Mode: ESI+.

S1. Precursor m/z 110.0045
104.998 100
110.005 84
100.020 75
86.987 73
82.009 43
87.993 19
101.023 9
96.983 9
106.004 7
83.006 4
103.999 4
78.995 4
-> Best ion formula, uncertain: C5H4NS+. Another ion of the same compound would help confirm this. Some main peaks are unassigned, so the spectrum may be mixed. RT 0.2 min.

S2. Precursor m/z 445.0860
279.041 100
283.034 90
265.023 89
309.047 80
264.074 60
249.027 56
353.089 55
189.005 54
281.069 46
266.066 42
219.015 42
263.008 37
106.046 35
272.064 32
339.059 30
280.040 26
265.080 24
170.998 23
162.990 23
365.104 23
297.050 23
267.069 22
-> Likely metal adduct ion. A better scan would help confirm this. Estimated probability 0.84. RT 0.2 min.

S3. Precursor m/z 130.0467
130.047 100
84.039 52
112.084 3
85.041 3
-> The ion is C3H9NNaO3+. A better scan would help confirm this. RT 0.3 min.

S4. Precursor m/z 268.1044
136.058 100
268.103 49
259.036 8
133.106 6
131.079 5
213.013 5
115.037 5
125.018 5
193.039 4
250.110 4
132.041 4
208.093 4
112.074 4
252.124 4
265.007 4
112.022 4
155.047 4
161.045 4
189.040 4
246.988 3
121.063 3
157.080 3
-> Tentatively Adenosine, Nc1ncnc2c1ncn2C1OC(CO)C(O)C1O or a related isomer (C10H13N5O4, [M+H]+). A better scan would help confirm this. Estimated probability 0.65. RT 0.4 min.
Chance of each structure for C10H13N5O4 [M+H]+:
  Adenosine, Nc1ncnc2c1ncn2C1OC(CO)C(O)C1O, p=0.47
  5-[(6-aminopurin-9-yl)methyl]oxolane-2,3,4-triol, Nc1ncnc2c1ncn2CC1OC(O)C(O)C1O, p=0.03
  none of these, p=0.50

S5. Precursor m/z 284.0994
152.054 100 C4H10NO5+ (C6H4N4 lost)
153.056 13
135.031 8
134.029 6
136.116 6
239.147 6
176.060 6
225.063 5
146.057 5
148.004 5
189.040 5 C8H5N4O2+ (C2H9NO3 lost)
220.979 5
163.038 4
165.025 4
263.041 4
253.083 4
87.039 4
124.038 4
222.074 4
265.078 4
214.938 4
267.093 4
-> C10H14N5O5+; most likely C10H13N5O5 as [M+H]+. No structure assigned. Estimated probability 0.84. RT 0.4 min.

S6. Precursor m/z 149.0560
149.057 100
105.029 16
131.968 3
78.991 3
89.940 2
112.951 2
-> Best ion formula, uncertain: C7H10NaO2+. A better scan would help confirm this. RT 0.5 min.

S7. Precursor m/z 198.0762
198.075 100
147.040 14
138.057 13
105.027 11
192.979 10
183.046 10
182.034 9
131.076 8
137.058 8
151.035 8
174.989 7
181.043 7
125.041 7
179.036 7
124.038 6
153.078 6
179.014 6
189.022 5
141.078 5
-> The ion is C9H12NO4+. A better scan would help confirm this. RT 0.5 min.

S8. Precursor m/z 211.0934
149.057 100 C7H10NaO2+ (C2H6O2 lost)
211.093 57 C9H16NaO4+ precursor
105.029 46
126.053 22
87.037 12
150.014 8
158.020 8
157.005 8
187.027 8
131.044 7
193.115 7
151.074 7
190.067 7
189.003 7
135.043 6
112.084 6
165.965 6
205.012 6
100.962 6
123.036 6
179.070 6
183.028 6
-> Best ion formula, uncertain: C9H16NaO4+. A better scan would help confirm this. Estimated probability 0.75. RT 0.5 min.

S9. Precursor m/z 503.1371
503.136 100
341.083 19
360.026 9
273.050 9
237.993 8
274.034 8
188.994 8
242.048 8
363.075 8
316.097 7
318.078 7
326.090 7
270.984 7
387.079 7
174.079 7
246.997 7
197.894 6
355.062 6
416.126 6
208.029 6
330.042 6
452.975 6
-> Neutral losses: C6H10O5 to 341.083. Candidate ion formulas, none certain: C25H29O7P2+ (score 0.29, explains 91%). RT 0.5 min.

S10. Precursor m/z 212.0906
212.090 100 C10H14NO4+ precursor
149.058 59 C9H9O2+ (CH5NO2 lost)
126.053 18
105.030 12
150.063 12
200.001 6
148.126 5
171.054 4
167.063 4
87.038 4
128.964 4
203.056 4
148.084 3
99.041 3
154.087 3
176.030 3
195.108 3
127.071 3
149.022 3 C8H5O3+ (C2H9NO lost)
183.058 3
195.026 3
151.066 3
-> Best ion formula, uncertain: C10H14NO4+. A better scan would help confirm this. Estimated probability 0.77. RT 0.5 min.

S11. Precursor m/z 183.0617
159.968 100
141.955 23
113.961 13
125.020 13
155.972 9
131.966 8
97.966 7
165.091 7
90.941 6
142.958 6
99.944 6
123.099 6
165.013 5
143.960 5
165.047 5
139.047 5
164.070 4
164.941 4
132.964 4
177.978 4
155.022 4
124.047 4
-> Likely inorganic or metal-containing ion. Estimated probability 0.80. RT 0.7 min.

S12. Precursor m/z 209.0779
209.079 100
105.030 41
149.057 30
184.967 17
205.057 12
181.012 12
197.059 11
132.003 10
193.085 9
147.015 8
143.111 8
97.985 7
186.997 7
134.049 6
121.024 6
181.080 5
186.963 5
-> Best ion formula, uncertain: C9H14NaO4+. A better scan would help confirm this. RT 1.1 min.

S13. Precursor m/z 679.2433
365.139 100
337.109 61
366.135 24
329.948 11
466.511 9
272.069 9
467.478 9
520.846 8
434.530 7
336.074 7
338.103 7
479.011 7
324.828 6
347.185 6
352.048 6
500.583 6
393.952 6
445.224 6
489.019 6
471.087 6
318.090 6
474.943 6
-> Best ion formula, uncertain: C35H35N8O5S+. A better scan would help confirm this. Estimated probability 0.71. RT 1.2 min.
Chance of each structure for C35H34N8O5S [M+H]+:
  [C-]#[N+]C(=Cc1cc2c(s1)-c1ccc(N(C)CCOC(=O)NCc3ccc(COc4nc(N)nc5nc[nH]c45)cc3)cc1C2(C)C)C(=O)OC, p=0.19
  COC(=O)C(C#N)=Cc1cc2c(s1)-c1ccc(N(C)CCOC(=O)NCc3ccc(COc4nc(N)nc5nc[nH]c45)cc3)cc1C2(C)C, p=0.08
  none of these, p=0.73

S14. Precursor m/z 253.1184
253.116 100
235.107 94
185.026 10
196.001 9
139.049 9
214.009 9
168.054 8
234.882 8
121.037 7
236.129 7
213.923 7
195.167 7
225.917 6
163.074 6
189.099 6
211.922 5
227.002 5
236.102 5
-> Neutral losses: H2O to 235.107. Candidate ion formulas, none certain: C12H17N2O4+ (score 0.54, explains 39%). If right, neutral C12H16N2O4, [M+H]+. If C12H17N2O4+: assigned ions: 235.107 C12H15N2O3+, 163.074 C10H11O2+, 139.049 C6H7N2O2+. RT 1.2 min.

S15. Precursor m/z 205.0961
188.069 100 C11H10NO2+ (NH3 lost)
146.055 14
189.072 11
159.088 9
170.058 9 C11H8NO+ (H2O + NH3 lost)
118.061 8
205.097 8 C11H13N2O2+ precursor
165.057 7
147.061 6
130.062 5
156.110 4
99.000 4
123.077 4
132.085 3
162.960 3
188.036 3
186.109 3
-> [M+H]+ of C11H12N2O2, probably Tryptophan, NC(Cc1c[nH]c2ccccc12)C(=O)O. Likely class: Indoles and derivatives. A better scan would help confirm this. Estimated probability 0.72. RT 1.4 min.
Chance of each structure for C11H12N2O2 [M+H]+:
  Tryptophan, NC(Cc1c[nH]c2ccccc12)C(=O)O, p=0.72
  none of these, p=0.28

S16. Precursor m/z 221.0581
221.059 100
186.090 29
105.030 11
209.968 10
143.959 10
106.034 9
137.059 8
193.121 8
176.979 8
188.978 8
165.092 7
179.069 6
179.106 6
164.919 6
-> The ion is C10H10ClN4+. A better scan would help confirm this. RT 1.4 min.

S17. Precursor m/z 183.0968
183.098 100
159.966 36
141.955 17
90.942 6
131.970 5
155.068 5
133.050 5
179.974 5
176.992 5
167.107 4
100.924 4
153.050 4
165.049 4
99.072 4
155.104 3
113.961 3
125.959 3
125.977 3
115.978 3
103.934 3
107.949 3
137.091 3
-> Likely inorganic or metal-containing ion. A better scan would help confirm this. Estimated probability 0.78. RT 1.4 min.

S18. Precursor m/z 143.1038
143.104 100 C6H16NaO2+ precursor
125.092 55 C6H14NaO+ (H2O lost)
85.059 15
107.081 13
97.096 11
83.080 6
126.098 2
79.048 2
130.067 1
98.972 1
117.035 1
90.941 1
-> Best ion formula, uncertain: C6H16NaO2+. Another ion of the same compound would help confirm this. Estimated probability 0.82. RT 1.5 min.

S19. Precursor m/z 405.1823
263.080 100 C16H11N2O2+ (C8H14O2 lost)
245.071 65 C16H9N2O+ (C8H16O3 lost)
359.177 46 C23H23N2O2+ (CH2O2 lost)
217.074 34 C15H9N2+ (C9H16O4 lost)
199.064 12
405.185 9
235.088 8 C15H11N2O+ (C9H14O3 lost)
303.096 7
246.073 7
218.073 7
264.088 7
227.059 6
323.161 6 C21H23O3+ (C3H2N2O lost)
163.069 6 C5H11N2O4+
288.049 6
263.022 6
233.072 5 C15H9N2O+ (C9H16O3 lost)
403.129 5
143.112 5
181.050 5 C9H9O4+
325.077 4
363.175 4
-> Best ion formula, uncertain: C24H25N2O4+. A better scan would help confirm this. Estimated probability 0.71. RT 1.5 min.

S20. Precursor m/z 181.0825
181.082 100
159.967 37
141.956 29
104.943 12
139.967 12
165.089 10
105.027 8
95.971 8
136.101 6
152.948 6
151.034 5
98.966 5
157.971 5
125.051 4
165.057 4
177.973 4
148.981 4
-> Likely inorganic or metal-containing ion. A better scan would help confirm this. Estimated probability 0.75. RT 1.7 min.

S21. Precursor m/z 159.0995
141.089 100 C6H14NaO2+ (H2O lost)
97.060 29
113.093 18
124.993 14
123.076 12
106.986 8
128.943 8
97.040 6
141.960 6
154.938 6
148.956 5
142.088 5
143.047 5
141.051 4
106.010 4
-> Best ion formula, uncertain: C6H16NaO3+. Another ion of the same compound would help confirm this. Estimated probability 0.62. RT 1.8 min.

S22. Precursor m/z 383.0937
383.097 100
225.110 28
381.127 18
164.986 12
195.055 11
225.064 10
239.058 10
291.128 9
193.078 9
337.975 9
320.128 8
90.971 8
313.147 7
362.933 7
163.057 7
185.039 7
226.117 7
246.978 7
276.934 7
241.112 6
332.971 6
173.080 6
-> Best ion formula, uncertain: C15H20NaO10+. A better scan would help confirm this. RT 1.8 min.

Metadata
Sample origin: Homo sapiens
MS platform: maXis
Material: skin
Clinical group: healthy
Title: DrugMetabolism
Repository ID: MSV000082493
